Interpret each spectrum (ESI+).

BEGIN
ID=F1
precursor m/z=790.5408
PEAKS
164.0079 (14)
184.0725 (100)
603.5335 (11) (C39H71O4+ (C6H6NO4P lost))
649.5167 (17)
651.5347 (12) (C43H71O4+ (C2H6NO4P lost))
786.5402 (13)
787.0442 (38)
787.5408 (27)
788.0435 (9)
790.5375 (15) (C45H77NO8P+ precursor)
END
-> Best ion formula, uncertain: C45H77NO8P+. This scan alone may not settle the call. Observed at 9.6 min.

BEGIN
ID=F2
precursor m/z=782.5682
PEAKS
146.9813 (100) (C2H5NaO4P+)
184.0728 (92)
575.5029 (17) (C37H67O4+)
577.5199 (19) (C37H69O4+)
597.4857 (28)
599.5015 (31)
721.4776 (30)
723.4932 (36) (C39H73NaO8P+ (C3H9N lost))
780.5520 (51)
782.5670 (64) (C42H82NNaO8P+ precursor)
END
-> Best ion formula, uncertain: C42H82NNaO8P+. Observed at 9.7 min.

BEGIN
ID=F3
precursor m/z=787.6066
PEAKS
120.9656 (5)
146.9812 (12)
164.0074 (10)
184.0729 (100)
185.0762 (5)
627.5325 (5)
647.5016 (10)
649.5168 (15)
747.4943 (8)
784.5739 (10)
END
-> Best ion formula, uncertain: C44H85NO8P+. Class: Glycerophospholipids. The selected precursor is its M+1 isotope peak. Observed at 9.7 min.

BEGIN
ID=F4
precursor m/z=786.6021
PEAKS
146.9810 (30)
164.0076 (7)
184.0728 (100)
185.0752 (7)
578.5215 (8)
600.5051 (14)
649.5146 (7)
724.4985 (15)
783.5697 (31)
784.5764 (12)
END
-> The ion is C44H85NO8P+. Observed at 9.7 min.

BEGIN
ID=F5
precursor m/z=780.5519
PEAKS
146.9815 (100) (C2H5NaO4P+)
184.0728 (36)
575.5027 (21) (C37H67O4+)
597.4861 (41)
598.4893 (17)
599.5006 (21)
721.4780 (42) (C39H71NaO8P+ (C3H9N lost))
722.4803 (20)
723.4930 (27) (C39H73NaO8P+ (C3H7N lost))
780.5515 (65) (C42H80NNaO8P+ precursor)
END
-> Tentatively the lipid PC 34:2 (C42H80NO8P, [M+Na]+). Observed at 9.7 min.

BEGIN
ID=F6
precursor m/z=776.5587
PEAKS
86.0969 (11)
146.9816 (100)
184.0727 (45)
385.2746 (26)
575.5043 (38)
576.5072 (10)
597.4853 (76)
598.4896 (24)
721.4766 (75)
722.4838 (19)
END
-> Best ion formula, uncertain: C45H79NO7P+. Observed at 9.8 min.

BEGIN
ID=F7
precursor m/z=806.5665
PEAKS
146.9813 (57)
184.0730 (100)
601.5148 (11)
623.5015 (24)
625.5174 (14)
747.4949 (22) (C43H72O8P+ (C3H9N lost))
748.4985 (13)
749.5090 (13) (C43H74O8P+ (C3H7N lost))
804.5472 (15)
806.5671 (33) (C46H81NO8P+ precursor)
END
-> Likely formula C46H80NO8P ([M+H]+, ion C46H81NO8P+). Observed at 10.0 min.

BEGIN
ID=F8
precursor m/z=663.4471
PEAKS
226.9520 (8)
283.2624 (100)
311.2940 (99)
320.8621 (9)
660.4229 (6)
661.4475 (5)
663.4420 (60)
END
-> Formula candidates: C38H63O9+, score 0.53. Top candidate: [M+H]+ of C38H62O9. Assuming C38H63O9+: main product ions: 311.2940 C20H39O2+, 283.2624 C18H35O2+. Observed at 10.0 min.

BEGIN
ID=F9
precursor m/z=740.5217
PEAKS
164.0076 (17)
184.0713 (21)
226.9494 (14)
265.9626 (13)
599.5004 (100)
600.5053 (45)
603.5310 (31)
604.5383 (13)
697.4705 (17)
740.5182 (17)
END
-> The ion is C41H75NO8P+. This scan alone may not settle the call. Observed at 10.1 min.

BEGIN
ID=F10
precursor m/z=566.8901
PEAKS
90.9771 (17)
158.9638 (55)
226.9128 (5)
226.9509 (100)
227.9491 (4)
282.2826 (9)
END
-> Reads as inorganic or metal-containing ion. Observed at 10.3 min.

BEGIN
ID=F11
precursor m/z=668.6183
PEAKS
90.9777 (6)
158.9641 (15)
179.1097 (5)
226.9521 (35)
265.9583 (6)
283.2621 (90) (C18H35O2+)
284.2678 (11)
311.2946 (100) (C20H39O2+)
312.2980 (23)
668.6189 (38) (C41H82NO5+ precursor)
END
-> Best ion formula, uncertain: C41H82NO5+. Observed at 10.5 min.

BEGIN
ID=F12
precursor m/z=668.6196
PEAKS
90.9753 (5)
158.9655 (15)
226.9508 (35)
265.9644 (5)
283.2632 (98) (C18H35O2+)
284.2665 (19)
311.2938 (100) (C20H39O2+)
312.2966 (29)
629.3714 (17)
668.6220 (43) (C41H82NO5+ precursor)
END
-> Best ion formula, uncertain: C41H82NO5+. Observed at 10.6 min.

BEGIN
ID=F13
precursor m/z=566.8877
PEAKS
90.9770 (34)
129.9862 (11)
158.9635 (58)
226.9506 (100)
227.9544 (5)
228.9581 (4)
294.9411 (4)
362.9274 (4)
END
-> Reads as inorganic or metal-containing ion. Observed at 10.7 min.

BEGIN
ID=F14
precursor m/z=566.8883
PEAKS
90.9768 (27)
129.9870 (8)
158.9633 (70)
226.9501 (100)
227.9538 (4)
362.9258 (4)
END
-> Reads as inorganic or metal-containing ion. Observed at 10.7 min.

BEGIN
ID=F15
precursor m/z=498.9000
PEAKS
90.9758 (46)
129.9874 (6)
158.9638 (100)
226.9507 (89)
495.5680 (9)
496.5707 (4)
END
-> Probably not a sample metabolite as such: salt cluster ion, C7H3O10F6Na6+. Observed at 10.7 min.

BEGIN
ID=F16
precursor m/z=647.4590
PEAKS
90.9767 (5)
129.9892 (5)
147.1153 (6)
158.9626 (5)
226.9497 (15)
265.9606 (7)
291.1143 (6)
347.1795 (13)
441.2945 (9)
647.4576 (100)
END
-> Likely formula C42H63O3P ([M+H]+, ion C42H64O3P+). Observed at 10.8 min.

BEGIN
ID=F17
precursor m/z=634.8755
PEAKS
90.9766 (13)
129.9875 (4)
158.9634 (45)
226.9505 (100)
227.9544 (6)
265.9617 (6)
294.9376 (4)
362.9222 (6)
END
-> Reads as inorganic or metal-containing ion. Observed at 10.9 min.

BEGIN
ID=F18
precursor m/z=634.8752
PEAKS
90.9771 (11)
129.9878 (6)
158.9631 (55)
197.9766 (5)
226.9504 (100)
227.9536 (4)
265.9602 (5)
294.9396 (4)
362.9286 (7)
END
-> Reads as inorganic or metal-containing ion. Observed at 11.0 min.

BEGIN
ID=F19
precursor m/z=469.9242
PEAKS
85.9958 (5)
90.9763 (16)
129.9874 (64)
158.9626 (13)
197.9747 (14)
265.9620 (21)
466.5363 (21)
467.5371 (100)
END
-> Reads as inorganic or metal-containing ion. Observed at 11.0 min.

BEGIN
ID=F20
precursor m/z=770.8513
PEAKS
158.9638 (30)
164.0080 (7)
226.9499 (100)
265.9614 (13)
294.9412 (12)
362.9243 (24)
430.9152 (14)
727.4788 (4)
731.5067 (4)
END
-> Probably not a sample metabolite as such: salt cluster ion, C11H7O18F6Na10+. This scan alone may not settle the call. Observed at 11.0 min.

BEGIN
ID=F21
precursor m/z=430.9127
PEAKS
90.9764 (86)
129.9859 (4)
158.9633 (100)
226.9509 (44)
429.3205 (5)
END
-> Reads as inorganic or metal-containing ion. Observed at 11.1 min.

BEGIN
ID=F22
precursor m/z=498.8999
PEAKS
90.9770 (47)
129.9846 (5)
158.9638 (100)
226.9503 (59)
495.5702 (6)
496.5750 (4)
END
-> Probably not a sample metabolite as such: salt cluster ion, C7H3O10F6Na6+. Observed at 11.2 min.

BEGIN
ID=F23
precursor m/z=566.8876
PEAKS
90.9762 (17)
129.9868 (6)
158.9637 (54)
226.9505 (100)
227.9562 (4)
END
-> Reads as inorganic or metal-containing ion. Observed at 11.2 min.

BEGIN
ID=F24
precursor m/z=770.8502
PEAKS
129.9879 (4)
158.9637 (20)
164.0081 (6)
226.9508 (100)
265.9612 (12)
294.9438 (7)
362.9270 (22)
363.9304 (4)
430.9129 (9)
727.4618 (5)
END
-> Probably not a sample metabolite as such: salt cluster ion, C11H7O18F6Na10+. This scan alone may not settle the call. Observed at 11.3 min.

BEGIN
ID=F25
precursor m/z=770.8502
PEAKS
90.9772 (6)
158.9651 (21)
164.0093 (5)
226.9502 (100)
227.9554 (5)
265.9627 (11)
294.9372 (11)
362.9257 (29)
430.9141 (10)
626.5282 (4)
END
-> Probably not a sample metabolite as such: salt cluster ion, C11H7O18F6Na10+. This scan alone may not settle the call. Observed at 11.5 min.

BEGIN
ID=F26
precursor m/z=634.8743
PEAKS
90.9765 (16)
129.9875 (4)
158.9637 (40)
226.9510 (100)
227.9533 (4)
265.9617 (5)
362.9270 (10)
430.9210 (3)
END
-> Reads as inorganic or metal-containing ion. Observed at 11.5 min.

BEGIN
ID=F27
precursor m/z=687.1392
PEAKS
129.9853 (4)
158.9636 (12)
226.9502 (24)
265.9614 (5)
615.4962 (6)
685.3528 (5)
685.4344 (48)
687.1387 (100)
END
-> Reads as inorganic or metal-containing ion. Observed at 11.5 min.

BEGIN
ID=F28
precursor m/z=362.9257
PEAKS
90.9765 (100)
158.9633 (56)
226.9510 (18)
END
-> Probably not a sample metabolite as such: salt cluster ion, C5H5O10Na6+. Observed at 11.6 min.

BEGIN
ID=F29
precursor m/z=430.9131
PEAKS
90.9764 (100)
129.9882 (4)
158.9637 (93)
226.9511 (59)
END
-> Probably not a sample metabolite as such: salt cluster ion, C6H6O12Na7+. Observed at 11.7 min.

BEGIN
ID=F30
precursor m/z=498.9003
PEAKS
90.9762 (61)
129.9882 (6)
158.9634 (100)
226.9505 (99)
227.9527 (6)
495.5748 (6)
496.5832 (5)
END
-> Probably not a sample metabolite as such: salt cluster ion, C7H3O10F6Na6+. Observed at 11.8 min.

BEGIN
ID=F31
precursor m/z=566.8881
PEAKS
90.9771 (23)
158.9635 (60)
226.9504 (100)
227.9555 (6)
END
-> Reads as inorganic or metal-containing ion. Observed at 11.8 min.

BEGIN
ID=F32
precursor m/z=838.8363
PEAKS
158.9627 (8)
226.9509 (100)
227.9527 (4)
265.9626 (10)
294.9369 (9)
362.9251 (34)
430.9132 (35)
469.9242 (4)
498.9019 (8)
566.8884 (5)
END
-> Probably not a sample metabolite as such: salt cluster ion, C12H8O20F6Na11+. Observed at 11.8 min.

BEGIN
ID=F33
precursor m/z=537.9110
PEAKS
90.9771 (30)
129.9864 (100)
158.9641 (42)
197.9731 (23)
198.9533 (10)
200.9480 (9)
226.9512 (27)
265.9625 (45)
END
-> Reads as inorganic or metal-containing ion. Observed at 11.9 min.

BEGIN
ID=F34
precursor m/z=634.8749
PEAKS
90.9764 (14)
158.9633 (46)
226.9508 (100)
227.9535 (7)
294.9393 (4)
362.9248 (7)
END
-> Reads as inorganic or metal-containing ion. Observed at 12.0 min.

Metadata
Sample origin: Mus musculus
Acquired on: impact
Preparation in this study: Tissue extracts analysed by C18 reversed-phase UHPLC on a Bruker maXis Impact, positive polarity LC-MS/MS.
Method: C18 RP-UHPLC positive maXis Impact
Treatment: Candida colonization
Material: vagina
Keywords: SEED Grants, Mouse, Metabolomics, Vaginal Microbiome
